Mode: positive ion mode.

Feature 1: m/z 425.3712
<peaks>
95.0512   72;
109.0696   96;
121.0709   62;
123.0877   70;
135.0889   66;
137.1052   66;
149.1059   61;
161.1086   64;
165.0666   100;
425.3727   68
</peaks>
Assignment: No formula scored well. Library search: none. RT = 440 s

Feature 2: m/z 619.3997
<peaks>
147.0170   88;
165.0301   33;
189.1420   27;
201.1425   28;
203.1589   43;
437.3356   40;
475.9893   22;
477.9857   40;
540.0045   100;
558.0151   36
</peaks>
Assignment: Best ion formula, uncertain: C39H55O6+. This spectrum alone may not be enough to confirm it. Some main peaks are unassigned, so the spectrum may be mixed. RT = 337 s

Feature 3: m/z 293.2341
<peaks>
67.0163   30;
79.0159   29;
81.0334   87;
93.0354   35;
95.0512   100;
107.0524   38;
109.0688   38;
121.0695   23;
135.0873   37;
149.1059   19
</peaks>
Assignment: Low-mass fragments fit 81.0334 C5H5O+. No formula scored well. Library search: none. RT = 342 s

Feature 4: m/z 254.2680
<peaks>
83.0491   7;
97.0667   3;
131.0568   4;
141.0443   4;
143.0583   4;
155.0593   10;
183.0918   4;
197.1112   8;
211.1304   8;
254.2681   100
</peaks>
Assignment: No formula scored well. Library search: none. RT = 287 s

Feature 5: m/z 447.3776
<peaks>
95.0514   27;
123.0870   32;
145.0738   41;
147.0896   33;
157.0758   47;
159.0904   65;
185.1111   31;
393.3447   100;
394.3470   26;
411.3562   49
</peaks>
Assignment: Neutral losses: 2 H2O to 411.3562, 3 H2O to 393.3447. Low-mass fragments fit 157.0758 C10H9N2+. No formula scored well. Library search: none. RT = 472 s

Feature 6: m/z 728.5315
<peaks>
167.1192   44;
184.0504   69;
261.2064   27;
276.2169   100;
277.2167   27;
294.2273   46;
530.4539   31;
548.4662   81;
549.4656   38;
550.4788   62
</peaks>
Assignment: Neutral losses: C6H12O6 to 548.4662. No formula scored well. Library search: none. RT = 382 s

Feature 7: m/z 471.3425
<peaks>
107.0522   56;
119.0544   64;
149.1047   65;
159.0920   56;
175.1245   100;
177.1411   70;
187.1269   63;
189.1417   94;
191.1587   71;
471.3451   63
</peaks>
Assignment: Low-mass fragments fit 159.0920 C10H11N2+. No formula scored well. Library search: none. RT = 334 s

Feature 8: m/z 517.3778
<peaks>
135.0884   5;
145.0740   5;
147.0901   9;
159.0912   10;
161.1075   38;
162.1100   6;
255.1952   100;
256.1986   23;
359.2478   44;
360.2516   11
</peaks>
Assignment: Low-mass fragments fit 161.1075 C10H13N2+, 159.0912 C10H11N2+. No formula scored well. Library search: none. RT = 321 s

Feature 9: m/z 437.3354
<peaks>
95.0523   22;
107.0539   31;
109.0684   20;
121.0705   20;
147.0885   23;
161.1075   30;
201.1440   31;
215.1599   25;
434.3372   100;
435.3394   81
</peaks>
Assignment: Low-mass fragments fit 161.1075 C10H13N2+. No formula scored well. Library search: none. RT = 320 s

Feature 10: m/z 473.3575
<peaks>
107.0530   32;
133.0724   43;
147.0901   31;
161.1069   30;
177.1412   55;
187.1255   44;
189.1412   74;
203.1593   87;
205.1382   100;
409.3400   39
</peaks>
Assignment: Neutral losses: CH2O2 + H2O to 409.3400. Low-mass fragments fit 161.1069 C10H13N2+. No formula scored well. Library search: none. RT = 314 s

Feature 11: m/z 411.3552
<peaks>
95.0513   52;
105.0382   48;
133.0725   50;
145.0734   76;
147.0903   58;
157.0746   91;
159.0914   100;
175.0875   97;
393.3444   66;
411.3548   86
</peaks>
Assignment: Neutral losses: H2O to 393.3444. Low-mass fragments fit 159.0914 C10H11N2+. No formula scored well. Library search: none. RT = 370 s

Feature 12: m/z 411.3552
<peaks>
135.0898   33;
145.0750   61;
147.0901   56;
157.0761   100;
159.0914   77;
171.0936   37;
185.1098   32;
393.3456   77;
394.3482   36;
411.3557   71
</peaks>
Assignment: Low-mass fragments fit 159.0914 C10H11N2+, 157.0761 C10H9N2+. No formula scored well. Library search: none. RT = 420 s

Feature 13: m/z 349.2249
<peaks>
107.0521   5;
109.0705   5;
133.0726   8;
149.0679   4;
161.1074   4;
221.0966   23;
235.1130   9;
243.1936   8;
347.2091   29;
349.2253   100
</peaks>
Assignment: Low-mass fragments fit 161.1074 C10H13N2+. No formula scored well. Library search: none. RT = 300 s

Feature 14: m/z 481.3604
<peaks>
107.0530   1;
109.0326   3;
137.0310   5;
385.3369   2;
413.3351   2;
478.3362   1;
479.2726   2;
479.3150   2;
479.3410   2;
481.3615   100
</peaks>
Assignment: No formula scored well. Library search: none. RT = 344 s

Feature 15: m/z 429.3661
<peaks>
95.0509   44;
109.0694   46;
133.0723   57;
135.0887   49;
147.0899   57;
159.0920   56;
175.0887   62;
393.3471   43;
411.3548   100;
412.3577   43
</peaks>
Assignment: Neutral losses: H2O to 411.3548. Low-mass fragments fit 159.0920 C10H11N2+. No formula scored well. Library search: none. RT = 370 s

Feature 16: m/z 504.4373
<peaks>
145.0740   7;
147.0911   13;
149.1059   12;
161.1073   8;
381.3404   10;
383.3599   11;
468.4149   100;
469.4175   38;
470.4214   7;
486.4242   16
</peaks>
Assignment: Neutral losses: 2 H2O to 468.4149. Low-mass fragments fit 161.1073 C10H13N2+. No formula scored well. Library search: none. RT = 417 s

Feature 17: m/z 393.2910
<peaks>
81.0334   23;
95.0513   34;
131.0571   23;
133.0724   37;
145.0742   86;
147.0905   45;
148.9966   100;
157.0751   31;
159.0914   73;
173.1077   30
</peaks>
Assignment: Low-mass fragments fit 173.1077 C11H13N2+, 159.0914 C10H11N2+, 81.0334 C5H5O+. No formula scored well. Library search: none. RT = 408 s

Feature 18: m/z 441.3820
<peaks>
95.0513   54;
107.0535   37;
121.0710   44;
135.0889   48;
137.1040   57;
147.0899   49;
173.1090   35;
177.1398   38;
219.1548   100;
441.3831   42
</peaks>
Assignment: No formula scored well. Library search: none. RT = 381 s

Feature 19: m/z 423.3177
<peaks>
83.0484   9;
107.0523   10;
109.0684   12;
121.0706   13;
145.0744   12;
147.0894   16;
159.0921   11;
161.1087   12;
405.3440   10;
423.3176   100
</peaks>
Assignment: Low-mass fragments fit 159.0921 C10H11N2+. No formula scored well. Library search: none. RT = 413 s

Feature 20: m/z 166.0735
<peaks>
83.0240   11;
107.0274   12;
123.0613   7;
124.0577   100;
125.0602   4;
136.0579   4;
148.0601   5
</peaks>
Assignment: Low-mass fragments fit 83.0240 C3H3N2O+. No formula scored well. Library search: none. RT = 554 s

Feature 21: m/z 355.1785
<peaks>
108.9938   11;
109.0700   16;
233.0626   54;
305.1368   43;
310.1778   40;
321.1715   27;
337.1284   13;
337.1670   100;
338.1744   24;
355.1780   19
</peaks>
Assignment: Neutral losses: H2O to 337.1670. No formula scored well. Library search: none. RT = 300 s

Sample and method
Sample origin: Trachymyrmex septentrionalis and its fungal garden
Instrument: impact HD
Material: fungus garden
Latitude and longitude as deposited: 34.69 N, 78.62 W
Extract: dichloromethane:methanol 2:1
Title: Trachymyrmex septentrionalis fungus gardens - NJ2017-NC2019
